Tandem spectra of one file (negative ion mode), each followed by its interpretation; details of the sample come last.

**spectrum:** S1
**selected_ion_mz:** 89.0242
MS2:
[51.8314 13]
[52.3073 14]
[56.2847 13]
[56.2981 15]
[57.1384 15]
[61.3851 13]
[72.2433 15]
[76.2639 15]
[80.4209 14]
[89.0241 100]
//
Ion formula probably C3H5O3-. May be an in-source fragment. Some main peaks are unassigned, so the spectrum may be mixed. Retention 9.8 min. CE 35.

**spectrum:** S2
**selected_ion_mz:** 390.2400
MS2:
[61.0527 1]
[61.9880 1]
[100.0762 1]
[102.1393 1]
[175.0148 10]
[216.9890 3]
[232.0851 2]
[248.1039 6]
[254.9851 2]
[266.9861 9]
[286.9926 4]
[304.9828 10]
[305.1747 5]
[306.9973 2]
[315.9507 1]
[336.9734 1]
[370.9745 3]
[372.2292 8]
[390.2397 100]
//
Ion formula probably C21H32N3O4-. Retention 9.8 min. CE 35.

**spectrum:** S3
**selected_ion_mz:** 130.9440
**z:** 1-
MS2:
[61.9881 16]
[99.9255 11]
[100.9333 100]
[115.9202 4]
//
Reads as inorganic or metal-containing ion. Retention 9.8 min. CE 35.

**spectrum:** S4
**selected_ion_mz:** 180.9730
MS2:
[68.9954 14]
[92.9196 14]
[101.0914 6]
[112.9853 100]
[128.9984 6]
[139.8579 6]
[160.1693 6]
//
Likely Trifluoroacetic acid, O=C(O)C(F)(F)F (C2HF3O2, [M-H+HCOONa]-). This ion alone may not settle the call. Retention 9.9 min. CE 35.
Peaks: 68.9954 = CF3- (C2HNaO4 lost); 112.9853 = C2F3O2- (CHNaO2 lost)

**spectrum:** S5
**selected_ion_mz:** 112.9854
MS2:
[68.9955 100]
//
Likely Trifluoroacetic acid, O=C(O)C(F)(F)F (C2HF3O2, [M-H]-). Likely class: Carboxylic acids and derivatives. Retention 9.9 min. CE 35.
Peaks: 68.9955 = CF3- (CO2 lost)
Candidates for C2HF3O2 [M-H]-, with the chance of each: Trifluoroacetic acid, O=C(O)C(F)(F)F, p=0.81; something else, p=0.19

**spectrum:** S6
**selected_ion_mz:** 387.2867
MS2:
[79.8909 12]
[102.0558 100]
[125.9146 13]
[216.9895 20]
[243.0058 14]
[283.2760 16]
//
[M+HCOO]- of C19H38N2O3; a weak lead is Lauramidopropyl betaine, CCCCCCCCCCCC(=O)NCCC[N+](C)(C)CC(=O)[O-] or something close to it. Retention 9.9 min. CE 35.
Peaks: 102.0558 = C4H8NO2-; 283.2760 = C17H35N2O- (C3H4O4 lost)
Candidates for C19H38N2O3 [M+HCOO]-, with the chance of each: Lauramidopropyl betaine, CCCCCCCCCCCC(=O)NCCC[N+](C)(C)CC(=O)[O-], p=0.62; something else, p=0.38

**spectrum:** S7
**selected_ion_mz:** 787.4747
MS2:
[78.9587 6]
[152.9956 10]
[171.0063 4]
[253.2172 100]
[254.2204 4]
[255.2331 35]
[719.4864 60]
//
Ion formula probably C39H73NaO12P-. Retention 9.9 min. CE 35.
Peaks: 78.9587 = O3P-; 253.2172 = C16H29O2-; 255.2331 = C16H31O2-; 719.4864 = C38H72O10P- (CHNaO2 lost)

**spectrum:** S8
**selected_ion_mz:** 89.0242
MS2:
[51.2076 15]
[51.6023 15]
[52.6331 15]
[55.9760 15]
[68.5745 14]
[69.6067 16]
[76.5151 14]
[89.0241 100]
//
Ion formula probably C3H5O3-. May be an in-source fragment. Some main peaks are unassigned, so the spectrum may be mixed. Retention 9.9 min. CE 35.

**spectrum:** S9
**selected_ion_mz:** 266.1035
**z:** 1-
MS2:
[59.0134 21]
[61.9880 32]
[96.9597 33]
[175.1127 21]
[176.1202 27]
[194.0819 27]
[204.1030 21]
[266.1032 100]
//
Ion formula probably C13H16NO5-. Retention 9.9 min. CE 35.
Peaks: 59.0134 = C2H3O2-; 175.1127 = C12H15O- (CHNO4 lost); 176.1202 = C12H16O-•; 194.0819 = C10H12NO3- (C3H4O2 lost); 204.1030 = C12H14NO2- (CH2O3 lost); 266.1032 = C13H16NO5- precursor

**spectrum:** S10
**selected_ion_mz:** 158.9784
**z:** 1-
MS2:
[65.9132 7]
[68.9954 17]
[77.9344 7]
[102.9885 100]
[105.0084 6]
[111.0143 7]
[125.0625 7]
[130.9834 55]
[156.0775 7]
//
Probably not a sample metabolite as such: magnesium adduct ion, MgC3H3O6-. A better scan would help confirm this. Retention 10.0 min. CE 35.

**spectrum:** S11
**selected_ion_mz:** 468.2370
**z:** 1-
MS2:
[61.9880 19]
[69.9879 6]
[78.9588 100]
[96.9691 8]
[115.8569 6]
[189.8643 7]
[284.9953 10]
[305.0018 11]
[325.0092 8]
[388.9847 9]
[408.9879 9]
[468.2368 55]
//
Ion formula probably C20H39NO9P-. This ion alone may not settle the call. Retention 10.0 min. CE 35.
Peaks: 78.9588 = O3P-; 96.9691 = H2O4P-; 468.2368 = C20H39NO9P- precursor

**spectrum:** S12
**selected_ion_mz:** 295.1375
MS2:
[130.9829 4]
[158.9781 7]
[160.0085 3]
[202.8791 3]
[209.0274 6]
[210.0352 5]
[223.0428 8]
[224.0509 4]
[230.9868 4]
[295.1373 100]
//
[M-H]- of C16H24O3S; a weak lead is C10-DATS, CCCCC1CCC(CC)c2ccc(S(=O)(=O)O)cc21 or something close to it. Retention 10.0 min. CE 35.
Peaks: 209.0274 = C10H9O3S- (C6H14 lost); 210.0352 = C10H10O3S-•; 223.0428 = C11H11O3S- (C5H12 lost); 224.0509 = C11H12O3S-•; 295.1373 = C16H23O3S- precursor
Candidates for C16H24O3S [M-H]-, with the chance of each: CCCCCC1CCC(C)c2ccc(S(=O)(=O)O)cc21, p=0.17; C10-DATS, CCCCC1CCC(CC)c2ccc(S(=O)(=O)O)cc21, p=0.07; 8-hexyl-5,6,7,8-tetrahydronaphthalene-2-sulfonic acid, CCCCCCC1CCCc2ccc(S(=O)(=O)O)cc21, p=0.03; something else, p=0.73

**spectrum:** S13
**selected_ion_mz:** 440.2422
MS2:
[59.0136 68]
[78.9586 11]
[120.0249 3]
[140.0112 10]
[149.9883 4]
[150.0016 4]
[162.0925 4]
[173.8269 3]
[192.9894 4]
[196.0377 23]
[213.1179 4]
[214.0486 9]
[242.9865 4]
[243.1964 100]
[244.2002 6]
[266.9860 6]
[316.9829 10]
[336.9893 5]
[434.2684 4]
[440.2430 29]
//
Ion formula probably C19H39NO8P-. Retention 10.0 min. CE 35.
Peaks: 59.0136 = C2H3O2-; 78.9586 = O3P-; 140.0112 = C2H7NO4P-; 196.0377 = C5H11NO5P-; 214.0486 = C5H13NO6P-; 243.1964 = C14H27O3- (C5H12NO5P lost); 440.2430 = C19H39NO8P- precursor

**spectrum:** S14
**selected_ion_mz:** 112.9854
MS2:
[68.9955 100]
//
Likely Trifluoroacetic acid, O=C(O)C(F)(F)F (C2HF3O2, [M-H]-). Likely class: Carboxylic acids and derivatives. Retention 10.0 min. CE 35.
Peaks: 68.9955 = CF3- (CO2 lost)
Candidates for C2HF3O2 [M-H]-, with the chance of each: Trifluoroacetic acid, O=C(O)C(F)(F)F, p=0.81; something else, p=0.19

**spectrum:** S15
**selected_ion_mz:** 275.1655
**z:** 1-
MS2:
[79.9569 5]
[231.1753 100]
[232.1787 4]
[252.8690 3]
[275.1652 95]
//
Ion C17H23O3-, likely [M-H]- of C17H24O3; structure open. Retention 10.1 min. CE 35.
Peaks: 231.1753 = C16H23O- (CO2 lost); 275.1652 = C17H23O3- precursor
Candidates for C17H24O3 [M-H]-, with the chance of each: 3,5-Di-tert-butyl-4-hydroxycinnamic acid, (E)-, CC(C)(C)c1cc(C=CC(=O)O)cc(C(C)(C)C)c1O, p=0.13; something else, p=0.87

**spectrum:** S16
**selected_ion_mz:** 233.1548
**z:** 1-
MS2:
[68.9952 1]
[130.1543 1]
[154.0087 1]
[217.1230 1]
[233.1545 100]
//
Composition C15H21O2-; not identified further. Retention 10.1 min. CE 35.

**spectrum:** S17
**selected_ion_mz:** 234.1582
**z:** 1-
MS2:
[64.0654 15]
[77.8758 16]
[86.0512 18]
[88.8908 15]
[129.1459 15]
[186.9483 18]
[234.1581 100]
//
Ion formula probably C15H21O2-. What was isolated is the M+1 isotope of that ion. Retention 10.1 min. CE 35.

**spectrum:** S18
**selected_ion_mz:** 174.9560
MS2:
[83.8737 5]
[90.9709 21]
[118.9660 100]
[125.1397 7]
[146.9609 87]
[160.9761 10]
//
Probably not a sample metabolite as such: calcium adduct ion, CaC3H3O6-. Retention 10.1 min. CE 35.

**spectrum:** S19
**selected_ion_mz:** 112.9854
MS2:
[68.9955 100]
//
Likely Trifluoroacetic acid, O=C(O)C(F)(F)F (C2HF3O2, [M-H]-). Likely class: Carboxylic acids and derivatives. Retention 10.1 min. CE 35.
Peaks: 68.9955 = CF3- (CO2 lost)
Candidates for C2HF3O2 [M-H]-, with the chance of each: Trifluoroacetic acid, O=C(O)C(F)(F)F, p=0.81; something else, p=0.19

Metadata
Organism: Vibrio cholerae
Acquired on: Thermo Fusion Orbitrap
Sample: method: rp neg; material: bacterial cells; strain: N16961 background
Title: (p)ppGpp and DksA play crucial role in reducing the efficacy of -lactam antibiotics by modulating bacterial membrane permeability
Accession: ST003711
